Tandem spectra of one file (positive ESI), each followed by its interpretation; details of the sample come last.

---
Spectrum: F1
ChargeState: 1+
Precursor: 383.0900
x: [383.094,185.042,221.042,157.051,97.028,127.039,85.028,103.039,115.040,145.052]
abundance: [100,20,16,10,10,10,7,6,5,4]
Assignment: Tentative formulas, best first: C16H19N2O7S+ 0.35. Small ions: 103.039 C4H7O3+. Elutes at 41 s.

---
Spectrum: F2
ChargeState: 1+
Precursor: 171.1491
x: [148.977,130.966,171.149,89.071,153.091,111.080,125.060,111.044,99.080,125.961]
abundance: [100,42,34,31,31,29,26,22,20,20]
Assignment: Best ion formula, uncertain: C9H19N2O+. Much of the strong signal is not assigned to this ion. Elutes at 35 s.

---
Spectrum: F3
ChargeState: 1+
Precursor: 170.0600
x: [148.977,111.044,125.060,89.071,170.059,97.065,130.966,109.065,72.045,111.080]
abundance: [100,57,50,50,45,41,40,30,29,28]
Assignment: Best ion formula, uncertain: C11H8NO+. This ion alone may not settle the call. Much of the strong signal is not assigned to this ion. Elutes at 42 s.

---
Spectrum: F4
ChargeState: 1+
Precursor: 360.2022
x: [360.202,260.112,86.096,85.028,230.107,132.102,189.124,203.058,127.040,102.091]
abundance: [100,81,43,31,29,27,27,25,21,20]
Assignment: Best ion formula, uncertain: C17H30NO7+. (p = 0.77). Elutes at 39 s.
Fragment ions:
360.202 precursor
260.112 C11H18NO6+
132.102 C6H14NO2+
127.040 C6H7O3+
102.091 C5H12NO+
86.096 C5H12N+
85.028 C4H5O2+

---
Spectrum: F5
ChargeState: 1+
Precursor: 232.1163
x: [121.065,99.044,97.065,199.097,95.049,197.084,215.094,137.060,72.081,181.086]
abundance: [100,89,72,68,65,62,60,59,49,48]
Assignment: Best ion formula, uncertain: C10H18NO5+. (p = 0.76). Elutes at 42 s.
Fragment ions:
137.060 C8H9O2+ (loss of C2H9NO3)
121.065 C8H9O+
99.044 C5H7O2+
97.065 C6H9O+
95.049 C6H7O+

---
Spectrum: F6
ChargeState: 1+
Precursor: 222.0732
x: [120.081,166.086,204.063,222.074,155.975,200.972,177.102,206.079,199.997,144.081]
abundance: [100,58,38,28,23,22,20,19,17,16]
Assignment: Best ion formula, uncertain: C9H13NNaO4+. (p = 0.63). Elutes at 43 s.
Fragment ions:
222.074 precursor
204.063 C9H11NNaO3+ (loss of H2O)
120.081 C8H10N+

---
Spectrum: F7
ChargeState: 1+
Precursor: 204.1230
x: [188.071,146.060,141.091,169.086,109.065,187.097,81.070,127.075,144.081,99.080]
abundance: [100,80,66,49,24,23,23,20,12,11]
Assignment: Ion C9H18NO4+, likely [M+NH4]+ of C9H14O4; structure open. (p = 0.96). Elutes at 38 s.
Fragment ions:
187.097 C9H15O4+ (loss of NH3)
169.086 C9H13O3+ (loss of H2O + NH3)
141.091 C8H13O2+ (loss of CH5NO2)
127.075 C7H11O2+ (loss of C2H7NO2)
109.065 C7H9O+ (loss of C2H9NO3)
99.080 C6H11O+
81.070 C6H9+

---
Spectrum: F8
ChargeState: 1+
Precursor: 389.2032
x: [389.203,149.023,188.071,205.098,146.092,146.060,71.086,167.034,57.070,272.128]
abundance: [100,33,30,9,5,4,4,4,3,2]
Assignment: Small ions: 71.086 C5H11+, 57.070 C4H9+. Elutes at 40 s.

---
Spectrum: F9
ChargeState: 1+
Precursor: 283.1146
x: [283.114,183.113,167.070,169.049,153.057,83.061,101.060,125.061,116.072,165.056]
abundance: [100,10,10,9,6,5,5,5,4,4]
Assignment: Small ions: 125.061 C7H9O2+, 116.072 C5H10NO2+, 83.061 C4H7N2+. Elutes at 43 s.

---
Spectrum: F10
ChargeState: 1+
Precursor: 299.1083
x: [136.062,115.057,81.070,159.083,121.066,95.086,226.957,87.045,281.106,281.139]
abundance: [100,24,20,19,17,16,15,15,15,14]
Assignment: Small ions: 95.086 C7H11+, 87.045 C4H7O2+, 81.070 C6H9+. Elutes at 44 s.

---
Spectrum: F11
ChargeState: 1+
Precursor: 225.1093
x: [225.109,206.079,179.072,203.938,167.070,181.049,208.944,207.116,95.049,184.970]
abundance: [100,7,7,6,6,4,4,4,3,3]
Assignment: Ion C10H18NaO4+, likely [M+Na]+ of C10H18O4; structure open. Elutes at 39 s.

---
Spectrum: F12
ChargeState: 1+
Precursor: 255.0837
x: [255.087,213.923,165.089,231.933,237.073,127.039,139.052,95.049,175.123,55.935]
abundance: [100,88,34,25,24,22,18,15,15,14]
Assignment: Mass differences fit H2O to 237.073. Elutes at 35 s.

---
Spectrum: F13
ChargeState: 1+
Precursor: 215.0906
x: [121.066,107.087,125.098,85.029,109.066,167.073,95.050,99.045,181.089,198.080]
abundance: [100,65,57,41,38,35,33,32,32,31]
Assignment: Small ions: 109.066 C7H9O+, 107.087 C8H11+, 99.045 C5H7O2+, 85.029 C4H5O2+. Elutes at 36 s.

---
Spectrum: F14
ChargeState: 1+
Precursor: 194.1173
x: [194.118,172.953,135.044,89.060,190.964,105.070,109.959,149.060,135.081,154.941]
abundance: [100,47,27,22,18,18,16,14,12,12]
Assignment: Ion C11H16NO2+, likely [M+H]+ of C11H15NO2; structure open. Elutes at 36 s.

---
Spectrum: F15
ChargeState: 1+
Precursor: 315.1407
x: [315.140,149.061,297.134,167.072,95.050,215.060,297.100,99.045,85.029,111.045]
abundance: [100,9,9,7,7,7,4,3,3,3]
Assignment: Small ions: 85.029 C4H5O2+. Elutes at 40 s.

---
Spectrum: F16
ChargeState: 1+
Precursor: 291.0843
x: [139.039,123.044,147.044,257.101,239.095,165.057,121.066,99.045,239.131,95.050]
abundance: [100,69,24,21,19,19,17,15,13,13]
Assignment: Best ion formula, uncertain: C15H15O6+. Likely class: Flavonoids. (p = 0.86). Elutes at 40 s.
Fragment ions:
147.044 C9H7O2+
139.039 C7H7O3+
123.044 C7H7O2+
121.066 C8H9O+
99.045 C5H7O2+
95.050 C6H7O+
Ranked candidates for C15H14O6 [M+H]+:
10% epicatechin, Oc1cc(O)c2c(c1)OC(c1ccc(O)c(O)c1)C(O)C2
5% 3`,4,4`,5,7-Pentahydroxyflavan, Oc1cc(O)c2c(c1)OC(c1ccc(O)c(O)c1)CC2O
4% 2-(2,3-dihydroxyphenyl)-3,4-dihydro-2H-chromene-3,5,7-triol, Oc1cc(O)c2c(c1)OC(c1cccc(O)c1O)C(O)C2
81% not listed

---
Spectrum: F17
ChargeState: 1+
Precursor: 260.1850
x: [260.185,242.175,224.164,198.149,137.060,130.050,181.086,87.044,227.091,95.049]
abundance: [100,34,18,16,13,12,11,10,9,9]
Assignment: Best ion formula, uncertain: C13H26NO4+. (p = 0.77). Elutes at 38 s.
Fragment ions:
260.185 precursor
242.175 C13H24NO3+ (loss of H2O)
224.164 C13H22NO2+ (loss of 2 H2O)
198.149 C11H20NO2+ (loss of C2H6O2)
137.060 C8H9O2+
130.050 C5H8NO3+
95.049 C6H7O+
87.044 C4H7O2+

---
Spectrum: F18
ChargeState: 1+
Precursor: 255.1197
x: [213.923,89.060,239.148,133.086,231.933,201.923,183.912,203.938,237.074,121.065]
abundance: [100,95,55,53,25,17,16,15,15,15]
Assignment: Best ion formula, uncertain: C13H19O5+. This spectrum alone may not be enough to confirm it. Elutes at 44 s.

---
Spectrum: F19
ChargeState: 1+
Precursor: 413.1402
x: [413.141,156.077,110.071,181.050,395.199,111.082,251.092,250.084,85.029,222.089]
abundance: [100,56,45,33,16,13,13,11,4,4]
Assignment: Ion C17H26NaO10+, likely [M+Na]+ of C17H26O10; structure open. This scan alone may not settle the call. (p = 0.83). Elutes at 44 s.
Fragment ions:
413.141 precursor
181.050 C9H9O4+
111.082 C7H11O+
85.029 C4H5O2+
Ranked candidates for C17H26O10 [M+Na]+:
49% COc1cc(CC(O)CO)cc(OC)c1OC1OC(CO)C(O)C(O)C1O
51% not listed

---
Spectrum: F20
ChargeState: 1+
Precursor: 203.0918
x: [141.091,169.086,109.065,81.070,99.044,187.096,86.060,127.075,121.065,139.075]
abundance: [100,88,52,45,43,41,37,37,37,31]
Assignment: The ion is C9H15O5+. This scan alone may not settle the call. (p = 0.93). Elutes at 37 s.
Fragment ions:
141.091 C8H13O2+ (loss of CH2O3)
139.075 C8H11O2+ (loss of CH2O2 + H2O)
127.075 C7H11O2+ (loss of C2H4O3)
121.065 C8H9O+ (loss of CH6O4)
109.065 C7H9O+ (loss of C2H6O4)
99.044 C5H7O2+
81.070 C6H9+

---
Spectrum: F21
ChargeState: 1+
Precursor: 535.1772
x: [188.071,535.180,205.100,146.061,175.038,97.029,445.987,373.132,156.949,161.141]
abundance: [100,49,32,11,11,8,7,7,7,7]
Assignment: The ion is C24H32NaO12+. This scan alone may not settle the call. Much of the strong signal is not assigned to this ion. Elutes at 39 s.

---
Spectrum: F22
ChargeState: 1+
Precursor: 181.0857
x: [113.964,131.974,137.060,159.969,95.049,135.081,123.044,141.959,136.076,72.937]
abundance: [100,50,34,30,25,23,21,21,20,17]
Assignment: Best ion formula, uncertain: C10H13O3+. Elutes at 34 s.

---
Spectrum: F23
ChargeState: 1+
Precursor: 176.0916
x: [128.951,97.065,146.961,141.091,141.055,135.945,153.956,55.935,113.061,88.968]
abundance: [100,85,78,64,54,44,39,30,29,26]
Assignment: The ion is C7H14NO4+. Much of the strong signal is not assigned to this ion. Elutes at 39 s.

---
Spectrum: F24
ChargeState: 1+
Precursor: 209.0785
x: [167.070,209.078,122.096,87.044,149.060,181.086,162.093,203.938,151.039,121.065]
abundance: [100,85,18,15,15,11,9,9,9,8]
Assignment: Tentative formulas, best first: C11H13O4+ 0.12. Small ions: 87.044 C4H7O2+. Elutes at 40 s.

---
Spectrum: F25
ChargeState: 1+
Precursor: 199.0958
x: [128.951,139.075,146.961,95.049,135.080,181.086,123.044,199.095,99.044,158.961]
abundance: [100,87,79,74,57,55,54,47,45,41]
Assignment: Ion C10H15O4+, likely [M+H]+ of C10H14O4; structure open. (p = 0.93). Elutes at 38 s.
Fragment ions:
199.095 precursor
181.086 C10H13O3+ (loss of H2O)
139.075 C8H11O2+ (loss of C2H4O2)
123.044 C7H7O2+ (loss of C3H8O2)
99.044 C5H7O2+
95.049 C6H7O+
Ranked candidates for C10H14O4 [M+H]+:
18% 1-(2-methyl-5-oxooxolan-2-yl)pentane-1,4-dione, CC(=O)CCC(=O)C1(C)CCC(=O)O1
6% 2-(3-carboxy-2-hydroxypropyl)-3-methyl-2-cyclopentenone, CC1=C(CC(O)CC(=O)O)C(=O)CC1
4% Stagonolide d, CC1OC(=O)CCC(O)C=CC2OC12
72% not listed

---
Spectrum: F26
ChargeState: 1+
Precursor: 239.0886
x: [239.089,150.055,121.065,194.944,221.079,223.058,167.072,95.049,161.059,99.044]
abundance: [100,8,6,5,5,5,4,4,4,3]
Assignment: Ion C10H16NaO5+, likely [M+Na]+ of C10H16O5; structure open. This scan alone may not settle the call. (p = 0.72). Elutes at 35 s.
Fragment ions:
239.089 precursor
223.058 C9H12NaO5+ (loss of CH4)
221.079 C10H14NaO4+ (loss of H2O)
161.059 C10H9O2+ (loss of H7NaO3)
121.065 C8H9O+
99.044 C5H7O2+
95.049 C6H7O+

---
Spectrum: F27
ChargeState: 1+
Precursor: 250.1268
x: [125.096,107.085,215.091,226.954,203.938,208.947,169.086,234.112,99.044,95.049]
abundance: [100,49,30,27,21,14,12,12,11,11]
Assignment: Best ion formula, uncertain: C10H20NO6+. This ion alone may not settle the call. (p = 0.77). Elutes at 35 s.
Fragment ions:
215.091 C10H15O5+ (loss of H2O + NH3)
169.086 C9H13O3+ (loss of CH7NO3)
107.085 C8H11+
99.044 C5H7O2+
95.049 C6H7O+

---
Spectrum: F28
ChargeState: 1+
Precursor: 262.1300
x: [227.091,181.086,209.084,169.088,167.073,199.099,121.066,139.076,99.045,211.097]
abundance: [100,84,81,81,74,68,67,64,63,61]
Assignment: Best ion formula, uncertain: C11H20NO6+. This scan alone may not settle the call. (p = 0.75). Elutes at 37 s.
Fragment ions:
227.091 C11H15O5+ (loss of H2O + NH3)
181.086 C10H13O3+ (loss of CH7NO3)
139.076 C8H11O2+
121.066 C8H9O+
99.045 C5H7O2+

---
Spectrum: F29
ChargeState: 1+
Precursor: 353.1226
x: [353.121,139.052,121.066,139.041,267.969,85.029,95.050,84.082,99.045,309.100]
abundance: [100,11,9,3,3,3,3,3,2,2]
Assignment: Small ions: 85.029 C4H5O2+, 84.082 C5H10N+. Elutes at 42 s.

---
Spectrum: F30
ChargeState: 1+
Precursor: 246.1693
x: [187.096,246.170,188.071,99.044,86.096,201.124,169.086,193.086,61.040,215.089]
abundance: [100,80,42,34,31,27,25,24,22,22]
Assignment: Best ion formula, uncertain: C12H24NO4+. (p = 0.57). Elutes at 39 s.
Fragment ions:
246.170 precursor
187.096 C9H15O4+ (loss of C3H9N)
169.086 C9H13O3+ (loss of C3H11NO)
99.044 C5H7O2+
86.096 C5H12N+

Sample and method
Source: Homo sapiens
Instrument: Q Exactive
Preparation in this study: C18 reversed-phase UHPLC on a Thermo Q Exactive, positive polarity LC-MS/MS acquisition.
This injection: material: feces; method: C18 RP-UHPLC, positive mode, Q Exactive
Dataset: ONR HumanStudy
